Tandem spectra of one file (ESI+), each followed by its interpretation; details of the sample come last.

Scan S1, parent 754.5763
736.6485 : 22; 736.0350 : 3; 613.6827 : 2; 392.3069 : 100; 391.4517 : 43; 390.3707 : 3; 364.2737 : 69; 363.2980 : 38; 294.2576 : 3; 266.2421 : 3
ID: Ion formula probably C43H81NO7P+. (p = 0.79). RT 22.8 min.

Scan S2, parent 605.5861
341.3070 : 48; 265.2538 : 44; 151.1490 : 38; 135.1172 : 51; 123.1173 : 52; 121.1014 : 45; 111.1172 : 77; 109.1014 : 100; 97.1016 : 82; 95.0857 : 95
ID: Tentative formulas, best first: C40H77O3+ (88% of fragment height). By mass alone: 109.1014 C8H13+, 97.1016 C7H13+, 95.0857 C7H11+. RT 22.9 min.

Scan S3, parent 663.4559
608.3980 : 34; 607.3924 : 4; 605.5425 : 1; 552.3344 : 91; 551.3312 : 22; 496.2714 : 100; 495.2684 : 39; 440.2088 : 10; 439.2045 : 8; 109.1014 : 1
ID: [M+H]+ of C42H63O4P, probably Tris(2,4-di-tert-butylphenyl)phosphate, CC(C)(C)c1ccc(OP(=O)(Oc2ccc(C(C)(C)C)cc2C(C)(C)C)Oc2ccc(C(C)(C)C)cc2C(C)(C)C)c(C(C)(C)C)c1. RT 22.8 min.

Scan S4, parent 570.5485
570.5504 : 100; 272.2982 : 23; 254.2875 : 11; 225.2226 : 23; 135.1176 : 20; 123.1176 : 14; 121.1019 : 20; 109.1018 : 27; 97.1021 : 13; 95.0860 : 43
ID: Ion formula probably C35H72NO4+. A better scan would help confirm this. (p = 0.76). RT 22.9 min.

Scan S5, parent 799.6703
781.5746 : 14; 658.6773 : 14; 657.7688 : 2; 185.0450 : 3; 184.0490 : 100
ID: The ion is C46H92N2O6P+. A better scan would help confirm this. RT 23.0 min.

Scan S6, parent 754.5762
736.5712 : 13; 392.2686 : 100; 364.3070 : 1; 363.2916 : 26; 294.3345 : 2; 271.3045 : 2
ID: Ion formula probably C43H81NO7P+. Likely class: Glycerophospholipids. (p = 0.82). RT 23.0 min.

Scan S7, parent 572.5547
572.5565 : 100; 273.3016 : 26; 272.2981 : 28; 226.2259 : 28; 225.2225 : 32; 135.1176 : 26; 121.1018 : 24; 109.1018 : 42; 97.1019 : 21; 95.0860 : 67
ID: By mass alone: 135.1176 C10H15+, 109.1018 C8H13+, 95.0860 C7H11+. RT 22.9 min.

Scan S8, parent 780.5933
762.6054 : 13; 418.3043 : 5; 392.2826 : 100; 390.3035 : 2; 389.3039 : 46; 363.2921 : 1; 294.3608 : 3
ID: Ion formula probably C45H83NO7P+. Likely class: Glycerophospholipids. (p = 0.85). RT 23.0 min.

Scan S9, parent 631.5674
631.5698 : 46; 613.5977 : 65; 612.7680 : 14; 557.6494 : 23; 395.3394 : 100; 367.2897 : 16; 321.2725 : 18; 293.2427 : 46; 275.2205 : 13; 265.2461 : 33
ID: The ion is C41H75O4+. A better scan would help confirm this. Some main peaks are unassigned, so the spectrum may be mixed. RT 22.8 min.

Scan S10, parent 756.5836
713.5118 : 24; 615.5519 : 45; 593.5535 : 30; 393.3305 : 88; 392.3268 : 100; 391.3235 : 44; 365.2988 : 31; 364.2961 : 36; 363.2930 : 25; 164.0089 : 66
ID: Ion formula probably C43H81NO7P+. The selected precursor is its M+2 isotope peak. (p = 0.67). RT 22.8 min.

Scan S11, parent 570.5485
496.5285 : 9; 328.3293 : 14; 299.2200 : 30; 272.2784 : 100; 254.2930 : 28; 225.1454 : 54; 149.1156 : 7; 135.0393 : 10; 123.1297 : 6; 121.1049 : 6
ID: Ion formula probably C35H72NO4+. A better scan would help confirm this. Some main peaks are unassigned, so the spectrum may be mixed. RT 22.9 min.

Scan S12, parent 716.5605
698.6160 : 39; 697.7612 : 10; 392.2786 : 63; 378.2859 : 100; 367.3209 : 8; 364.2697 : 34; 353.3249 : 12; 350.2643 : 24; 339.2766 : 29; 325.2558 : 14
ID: Ion formula probably C40H79NO7P+. RT 22.8 min.

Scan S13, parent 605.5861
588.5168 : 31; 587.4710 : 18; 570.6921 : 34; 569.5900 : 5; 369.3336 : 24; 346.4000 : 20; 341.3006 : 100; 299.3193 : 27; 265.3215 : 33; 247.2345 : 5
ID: Likely inorganic or metal-containing ion. A better scan would help confirm this. (p = 0.78). RT 22.9 min.

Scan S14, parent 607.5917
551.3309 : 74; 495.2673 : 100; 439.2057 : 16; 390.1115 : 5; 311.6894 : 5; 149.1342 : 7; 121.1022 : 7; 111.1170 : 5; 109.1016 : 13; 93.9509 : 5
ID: By mass alone: 121.1022 C9H13+, 111.1170 C8H15+, 109.1016 C8H13+. RT 22.9 min.

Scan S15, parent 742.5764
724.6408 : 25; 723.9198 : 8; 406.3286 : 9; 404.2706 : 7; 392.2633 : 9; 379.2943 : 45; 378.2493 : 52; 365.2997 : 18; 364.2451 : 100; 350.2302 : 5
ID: Ion formula probably C42H81NO7P+. RT 22.9 min.

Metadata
Organism: Homo sapiens
MS platform: LTQ Orbitrap Velos
Preparation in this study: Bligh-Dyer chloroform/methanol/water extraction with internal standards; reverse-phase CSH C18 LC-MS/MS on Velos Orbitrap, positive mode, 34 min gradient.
This injection: time: 24 h; material: cells; treatment: mock infection; strain: HEK293T-ACE2
Data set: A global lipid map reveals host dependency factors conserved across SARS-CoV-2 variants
